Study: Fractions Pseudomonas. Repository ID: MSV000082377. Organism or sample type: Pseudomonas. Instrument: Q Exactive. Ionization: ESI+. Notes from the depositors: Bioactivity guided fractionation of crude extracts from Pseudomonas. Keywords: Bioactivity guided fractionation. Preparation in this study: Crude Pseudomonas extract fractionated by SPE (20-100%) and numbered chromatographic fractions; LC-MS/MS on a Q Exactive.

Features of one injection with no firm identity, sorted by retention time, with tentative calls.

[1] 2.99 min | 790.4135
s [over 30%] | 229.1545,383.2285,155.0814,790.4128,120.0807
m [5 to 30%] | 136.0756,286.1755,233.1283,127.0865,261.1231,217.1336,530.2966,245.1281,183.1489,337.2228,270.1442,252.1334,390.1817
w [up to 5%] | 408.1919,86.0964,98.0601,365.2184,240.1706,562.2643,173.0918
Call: Likely CCC(C)C(NC(=O)C1CCCN1C(=O)CNC(=O)C1CCCN1C(=O)C(Cc1ccccc1)NC(=O)C1CCCN1C(=O)C(N)Cc1ccc(O)cc1)C(=O)O or a close isomer (C41H55N7O9, [M+H]+).
Peak formulas, by exact mass: 120.0807 = C8H10N+; 127.0865 = C6H11N2O+; 136.0756 = C8H10NO+; 155.0814 = C7H11N2O2+; 183.1489 = C10H19N2O+; 217.1336 = C13H17N2O+; 229.1545 = C11H21N2O3+; 233.1283 = C13H17N2O2+; 245.1281 = C14H17N2O2+; 252.1334 = C12H18N3O3+; 261.1231 = C14H17N2O3+; 270.1442 = C12H20N3O4+; 286.1755 = C13H24N3O4+; 390.1817 = C23H24N3O3+; 530.2966 = C27H40N5O6+; 790.4128 = C41H56N7O9+ (precursor)
Candidates for C41H55N7O9 [M+H]+, with the chance of each: CCC(C)C(NC(=O)C1CCCN1C(=O)CNC(=O)C1CCCN1C(=O)C(Cc1ccccc1)NC(=O)C1CCCN1C(=O)C(N)Cc1ccc(O)cc1)C(=O)O, p=0.72; not listed, p=0.28

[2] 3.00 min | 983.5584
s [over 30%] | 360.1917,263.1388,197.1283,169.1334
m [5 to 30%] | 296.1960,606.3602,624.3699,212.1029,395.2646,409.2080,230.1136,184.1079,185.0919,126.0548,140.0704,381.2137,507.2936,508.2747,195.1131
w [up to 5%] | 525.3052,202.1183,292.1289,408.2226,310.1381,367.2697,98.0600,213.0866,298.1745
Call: Likely formula C48H74N10O12 ([M+H]+, ion C48H75N10O12+). Class: Polypeptides.
Peak formulas, by exact mass: 126.0548 = C6H8NO2+; 140.0704 = C7H10NO2+; 169.1334 = C9H17N2O+; 184.1079 = C8H14N3O2+; 185.0919 = C8H13N2O3+; 195.1131 = C10H15N2O2+; 197.1283 = C10H17N2O2+; 202.1183 = C8H16N3O3+; 212.1029 = C9H14N3O3+; 263.1388 = C14H19N2O3+; 296.1960 = C15H26N3O3+

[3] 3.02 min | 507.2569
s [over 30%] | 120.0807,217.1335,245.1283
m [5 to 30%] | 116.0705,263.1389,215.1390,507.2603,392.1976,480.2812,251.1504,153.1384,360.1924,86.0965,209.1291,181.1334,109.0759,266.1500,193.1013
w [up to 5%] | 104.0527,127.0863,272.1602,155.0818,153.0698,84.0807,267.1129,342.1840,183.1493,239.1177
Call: Likely formula C26H36N4O5 ([M+Na]+, ion C26H36N4NaO5+). This ion alone may not settle the call.
Peak formulas, by exact mass: 84.0807 = C5H10N+; 86.0965 = C5H12N+; 109.0759 = C6H9N2+; 116.0705 = C5H10NO2+; 120.0807 = C8H10N+; 127.0863 = C6H11N2O+; 153.0698 = C12H9+; 153.1384 = C9H17N2+; 155.0818 = C7H11N2O2+; 181.1334 = C10H17N2O+; 183.1493 = C10H19N2O+; 193.1013 = C15H13+; 215.1390 = C10H19N2O3+; 217.1335 = C13H17N2O+; 239.1177 = C15H15N2O+; 245.1283 = C14H17N2O2+; 263.1389 = C14H19N2O3+; 272.1602 = C12H22N3O4+; 392.1976 = C23H26N3O3+; 507.2603 = C26H36N4NaO5+ (precursor)
